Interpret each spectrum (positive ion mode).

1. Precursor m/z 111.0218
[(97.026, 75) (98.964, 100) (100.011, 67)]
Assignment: Tentative composition C2H8O3P+. A better scan would help confirm this. Observed at 8.1 min.

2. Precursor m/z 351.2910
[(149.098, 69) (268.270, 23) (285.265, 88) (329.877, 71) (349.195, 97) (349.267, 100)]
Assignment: Tentative composition C20H40NaO3+. Another ion of the same compound would help confirm this. Observed at 8.1 min.

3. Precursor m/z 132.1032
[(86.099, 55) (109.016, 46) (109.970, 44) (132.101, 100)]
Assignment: Tentative composition C6H14NO2+. Observed at 8.3 min.

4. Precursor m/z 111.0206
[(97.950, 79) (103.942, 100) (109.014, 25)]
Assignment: Tentative composition C2H8O3P+. Observed at 8.3 min.

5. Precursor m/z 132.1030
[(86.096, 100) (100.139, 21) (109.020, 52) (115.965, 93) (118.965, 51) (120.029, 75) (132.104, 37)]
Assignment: Ion C6H14NO2+, likely [M+H]+ of C6H13NO2; structure open. Much of the strong signal is not assigned to this ion. Observed at 8.3 min.

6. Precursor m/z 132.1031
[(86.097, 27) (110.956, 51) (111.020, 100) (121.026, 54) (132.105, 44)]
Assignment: Tentative composition C6H14NO2+. Much of the strong signal is not assigned to this ion. Observed at 8.3 min.

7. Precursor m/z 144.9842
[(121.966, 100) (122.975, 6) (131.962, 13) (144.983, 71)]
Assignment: Tentative composition C5H2N2NaS+. A better scan would help confirm this. Much of the strong signal is not assigned to this ion. Observed at 8.3 min.

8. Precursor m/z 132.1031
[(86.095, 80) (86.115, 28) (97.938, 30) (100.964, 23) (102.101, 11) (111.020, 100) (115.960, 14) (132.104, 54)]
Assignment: Unknown. Observed at 8.5 min.

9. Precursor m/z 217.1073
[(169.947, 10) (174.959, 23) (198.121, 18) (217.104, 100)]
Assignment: Likely inorganic or metal-containing ion. A better scan would help confirm this. Confidence 0.68. Observed at 8.5 min.

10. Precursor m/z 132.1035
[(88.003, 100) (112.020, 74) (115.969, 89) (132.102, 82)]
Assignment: Tentative composition C6H14NO2+. A better scan would help confirm this. Much of the strong signal is not assigned to this ion. Observed at 8.5 min.

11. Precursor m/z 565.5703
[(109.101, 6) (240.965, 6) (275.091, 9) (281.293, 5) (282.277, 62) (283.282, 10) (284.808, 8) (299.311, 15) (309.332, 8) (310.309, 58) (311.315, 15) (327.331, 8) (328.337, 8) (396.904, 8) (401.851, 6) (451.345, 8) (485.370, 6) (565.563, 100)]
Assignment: [M+H]+ of C36H72N2O2; probably N-[2-(hexadecanoylamino)ethyl]octadecanamide, CCCCCCCCCCCCCCCCCC(=O)NCCNC(=O)CCCCCCCCCCCCCCC or a near isomer. Likely class: Fatty Acyls. A better scan would help confirm this. Confidence 0.73. Observed at 8.5 min.
Possible structures for C36H72N2O2 [M+H]+ (probability): N-[2-(hexadecanoylamino)ethyl]octadecanamide, CCCCCCCCCCCCCCCCCC(=O)NCCNC(=O)CCCCCCCCCCCCCCC (73%) | something else (27%)
Fragment ions: 565.563 C36H73N2O2+ (precursor) | 310.309 C20H40NO+ | 282.277 C18H36NO+ | 281.293 C18H37N2+ | 109.101 C8H13+

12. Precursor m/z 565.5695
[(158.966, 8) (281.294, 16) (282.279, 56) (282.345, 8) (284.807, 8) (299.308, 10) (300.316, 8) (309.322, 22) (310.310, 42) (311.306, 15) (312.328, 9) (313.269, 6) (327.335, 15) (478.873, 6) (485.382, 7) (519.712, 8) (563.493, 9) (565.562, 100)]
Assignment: Tentative composition C36H73N2O2+. Confidence 0.52. Observed at 8.6 min.
Possible structures for C36H72N2O2 [M+H]+ (probability): N-[2-(hexadecanoylamino)ethyl]octadecanamide, CCCCCCCCCCCCCCCCCC(=O)NCCNC(=O)CCCCCCCCCCCCCCC (39%) | something else (61%)
Fragment ions: 565.562 C36H73N2O2+ (precursor) | 327.335 C20H43N2O+ | 312.328 C20H42NO+ | 311.306 C19H39N2O+ | 310.310 C20H40NO+ | 299.308 C18H39N2O+ | 282.279 C18H36NO+ | 281.294 C18H37N2+

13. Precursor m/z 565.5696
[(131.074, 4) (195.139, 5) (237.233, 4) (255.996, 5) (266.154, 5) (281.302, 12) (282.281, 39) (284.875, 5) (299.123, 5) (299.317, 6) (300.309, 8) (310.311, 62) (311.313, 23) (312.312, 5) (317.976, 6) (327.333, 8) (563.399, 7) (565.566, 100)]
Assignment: [M+H]+ of C36H72N2O2; a weak lead is N-[2-(hexadecanoylamino)ethyl]octadecanamide, CCCCCCCCCCCCCCCCCC(=O)NCCNC(=O)CCCCCCCCCCCCCCC or something close to it. A better scan would help confirm this. Confidence 0.69. Observed at 8.6 min.
Possible structures for C36H72N2O2 [M+H]+ (probability): N-[2-(hexadecanoylamino)ethyl]octadecanamide, CCCCCCCCCCCCCCCCCC(=O)NCCNC(=O)CCCCCCCCCCCCCCC (69%) | something else (31%)
Fragment ions: 565.566 C36H73N2O2+ (precursor) | 310.311 C20H40NO+ | 282.281 C18H36NO+ | 237.233 C15H29N2+ | 195.139 C12H19O2+

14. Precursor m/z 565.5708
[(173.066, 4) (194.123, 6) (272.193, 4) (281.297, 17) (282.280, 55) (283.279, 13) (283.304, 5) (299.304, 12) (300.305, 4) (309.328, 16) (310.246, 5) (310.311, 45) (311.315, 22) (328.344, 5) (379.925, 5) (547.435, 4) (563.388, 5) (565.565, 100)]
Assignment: [M+H]+ of C36H72N2O2; a weak lead is N-[2-(hexadecanoylamino)ethyl]octadecanamide, CCCCCCCCCCCCCCCCCC(=O)NCCNC(=O)CCCCCCCCCCCCCCC or something close to it. A better scan would help confirm this. Confidence 0.69. Observed at 8.6 min.
Possible structures for C36H72N2O2 [M+H]+ (probability): N-[2-(hexadecanoylamino)ethyl]octadecanamide, CCCCCCCCCCCCCCCCCC(=O)NCCNC(=O)CCCCCCCCCCCCCCC (69%) | something else (31%)
Fragment ions: 565.565 C36H73N2O2+ (precursor) | 310.311 C20H40NO+ | 309.328 C20H41N2+ | 299.304 C18H39N2O+ | 282.280 C18H36NO+ | 281.297 C18H37N2+

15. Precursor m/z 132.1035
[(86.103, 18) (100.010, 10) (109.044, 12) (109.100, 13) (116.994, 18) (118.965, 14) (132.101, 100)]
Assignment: Tentative composition C6H14NO2+. A better scan would help confirm this. Observed at 8.7 min.

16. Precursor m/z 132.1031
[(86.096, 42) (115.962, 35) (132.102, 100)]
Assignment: Ion C6H14NO2+, likely [M+H]+ of C6H13NO2; structure open. A better scan would help confirm this. Confidence 0.92. Observed at 8.7 min.
Possible structures for C6H13NO2 [M+H]+ (probability): Leucine, CC(C)CC(N)C(=O)O (48%) | Isoleucine, CCC(C)C(N)C(=O)O (6%) | something else (46%)
Fragment ions: 132.102 C6H14NO2+ (precursor) | 86.096 C5H12N+ loss of CH2O2

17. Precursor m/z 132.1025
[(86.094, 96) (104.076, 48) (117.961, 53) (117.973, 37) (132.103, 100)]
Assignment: Tentative composition C6H14NO2+. Observed at 8.8 min.

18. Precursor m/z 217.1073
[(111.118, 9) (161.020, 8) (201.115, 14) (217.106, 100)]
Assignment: Likely inorganic or metal-containing ion. A better scan would help confirm this. Confidence 0.67. Observed at 8.8 min.

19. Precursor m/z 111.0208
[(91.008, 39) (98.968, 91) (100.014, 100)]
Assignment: Tentative composition C2H8O3P+. Observed at 8.8 min.

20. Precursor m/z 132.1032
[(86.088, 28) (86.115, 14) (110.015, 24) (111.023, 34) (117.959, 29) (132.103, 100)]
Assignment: Tentative composition C6H14NO2+. Observed at 8.8 min.

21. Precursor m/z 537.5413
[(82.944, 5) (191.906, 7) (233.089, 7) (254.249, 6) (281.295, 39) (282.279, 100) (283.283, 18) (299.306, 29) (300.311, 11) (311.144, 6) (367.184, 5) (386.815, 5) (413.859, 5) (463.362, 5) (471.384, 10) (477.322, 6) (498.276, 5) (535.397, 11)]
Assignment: [M+H]+ of C34H68N2O2; a weak lead is N-[2-(hexadecanoylamino)ethyl]hexadecanamide, CCCCCCCCCCCCCCCC(=O)NCCNC(=O)CCCCCCCCCCCCCCC or something close to it. Confidence 0.68. Observed at 8.8 min.
Possible structures for C34H68N2O2 [M+H]+ (probability): N-[2-(hexadecanoylamino)ethyl]hexadecanamide, CCCCCCCCCCCCCCCC(=O)NCCNC(=O)CCCCCCCCCCCCCCC (68%) | something else (32%)
Fragment ions: 299.306 C18H39N2O+ | 282.279 C18H36NO+ | 281.295 C18H37N2+ | 254.249 C16H32NO+

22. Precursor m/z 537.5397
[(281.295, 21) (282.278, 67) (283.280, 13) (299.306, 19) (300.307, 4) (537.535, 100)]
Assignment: [M+H]+ of C34H68N2O2; a weak lead is N-[2-(hexadecanoylamino)ethyl]hexadecanamide, CCCCCCCCCCCCCCCC(=O)NCCNC(=O)CCCCCCCCCCCCCCC or something close to it. Likely class: Fatty Acyls. Confidence 0.68. Observed at 8.9 min.
Possible structures for C34H68N2O2 [M+H]+ (probability): N-[2-(hexadecanoylamino)ethyl]hexadecanamide, CCCCCCCCCCCCCCCC(=O)NCCNC(=O)CCCCCCCCCCCCCCC (68%) | something else (32%)
Fragment ions: 537.535 C34H69N2O2+ (precursor) | 299.306 C18H39N2O+ | 282.278 C18H36NO+ | 281.295 C18H37N2+

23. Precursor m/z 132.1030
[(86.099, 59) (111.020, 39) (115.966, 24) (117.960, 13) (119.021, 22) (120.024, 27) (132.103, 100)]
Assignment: Composition C6H14NO2+; not identified further. A better scan would help confirm this. Observed at 8.9 min.

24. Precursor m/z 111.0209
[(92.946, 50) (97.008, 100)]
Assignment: Tentative composition C2H8O3P+. A better scan would help confirm this. Observed at 8.9 min.

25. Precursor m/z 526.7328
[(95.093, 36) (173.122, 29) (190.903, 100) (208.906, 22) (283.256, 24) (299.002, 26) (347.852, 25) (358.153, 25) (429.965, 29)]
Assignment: Likely inorganic or metal-containing ion. A better scan would help confirm this. Confidence 0.62. Observed at 9.0 min.

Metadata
Species: Homo sapiens
Mass spectrometer: maXis
Run details: extract: ethanol-water 1:1; material: facial skin swab; method: C18 reverse phase, ESI positive, maXis; clinical group: healthy
Project: Shiseido skin samples
Keywords: skin, beauty products
